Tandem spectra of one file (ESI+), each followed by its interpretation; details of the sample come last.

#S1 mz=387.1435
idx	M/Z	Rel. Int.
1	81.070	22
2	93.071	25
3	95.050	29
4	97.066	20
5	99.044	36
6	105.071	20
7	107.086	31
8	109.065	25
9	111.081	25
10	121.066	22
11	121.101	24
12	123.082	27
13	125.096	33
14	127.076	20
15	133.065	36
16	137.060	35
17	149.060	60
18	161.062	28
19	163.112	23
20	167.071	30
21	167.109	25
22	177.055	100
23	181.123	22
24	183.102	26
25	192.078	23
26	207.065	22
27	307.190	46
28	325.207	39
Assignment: Tentative composition C21H23O7+. (p = 0.76). tR 3.1 min.
Chance of each structure for C21H24O8 [M+H-H2O]+: COc1cc(C=CC=O)ccc1OC(CO)C(O)c1cc(OC)c(O)c(OC)c1 (13%); Nitidanin, COc1cc(C2Oc3cc(C=CCO)cc(OC)c3OC2CO)cc(OC)c1O (5%); not listed (82%)
Peak formulas, by exact mass: 207.065 = C11H11O4+; 192.078 = C11H12O3+•; 183.102 = C10H15O3+; 181.123 = C11H17O2+; 177.055 = C10H9O3+; 167.071 = C9H11O3+; 163.112 = C11H15O+; 149.060 = C9H9O2+; 137.060 = C8H9O2+; 133.065 = C9H9O+; 127.076 = C7H11O2+; 111.081 = C7H11O+; 109.065 = C7H9O+; 107.086 = C8H11+; 99.044 = C5H7O2+; 95.050 = C6H7O+; 81.070 = C6H9+

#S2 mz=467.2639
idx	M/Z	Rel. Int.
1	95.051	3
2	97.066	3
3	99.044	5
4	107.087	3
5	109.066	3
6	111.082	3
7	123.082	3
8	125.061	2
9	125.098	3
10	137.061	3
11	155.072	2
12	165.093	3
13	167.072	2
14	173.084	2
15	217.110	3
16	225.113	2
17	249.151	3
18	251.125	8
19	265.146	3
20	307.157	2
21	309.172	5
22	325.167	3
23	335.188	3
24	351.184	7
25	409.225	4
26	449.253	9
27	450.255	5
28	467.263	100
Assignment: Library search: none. No confident formula. Neutral losses: H2O to 449.253. Fragments with one fitting formula: 99.044 C5H7O2+. tR 3.1 min.

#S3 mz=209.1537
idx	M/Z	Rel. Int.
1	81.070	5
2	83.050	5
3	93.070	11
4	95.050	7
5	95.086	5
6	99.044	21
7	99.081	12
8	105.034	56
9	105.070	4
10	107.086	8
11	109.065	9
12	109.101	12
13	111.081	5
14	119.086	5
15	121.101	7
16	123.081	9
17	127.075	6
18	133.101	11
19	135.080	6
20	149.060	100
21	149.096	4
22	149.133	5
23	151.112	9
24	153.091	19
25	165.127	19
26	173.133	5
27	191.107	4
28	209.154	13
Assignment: C13H21O2+; most likely C13H20O2 as [M+H]+. No structure assigned. (p = 0.88). tR 3.1 min.
Peak formulas, by exact mass: 209.154 = C13H21O2+ precursor; 173.133 = C13H17+ (loss of 2 H2O); 165.127 = C11H17O+ (loss of C2H4O); 153.091 = C9H13O2+ (loss of C4H8); 151.112 = C10H15O+ (loss of C3H6O); 149.133 = C11H17+ (loss of C2H4O2); 133.101 = C10H13+ (loss of C3H8O2); 127.075 = C7H11O2+ (loss of C6H10); 119.086 = C9H11+ (loss of C4H10O2); 111.081 = C7H11O+ (loss of C6H10O); 109.101 = C8H13+; 109.065 = C7H9O+; 107.086 = C8H11+; 105.070 = C8H9+; 105.034 = C7H5O+; 99.081 = C6H11O+; 99.044 = C5H7O2+; 95.086 = C7H11+; 95.050 = C6H7O+; 93.070 = C7H9+; 83.050 = C5H7O+; 81.070 = C6H9+

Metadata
Source given for the study: environmental samples
Acquired on: Q-Exactive
Preparation in this study: Swabs of environmental surfaces, extracted and analysed by untargeted LC-MS/MS on a Q-Exactive.
Material: environmental swab
Setting: human habitat
Study: MS Human Habitat Group 2
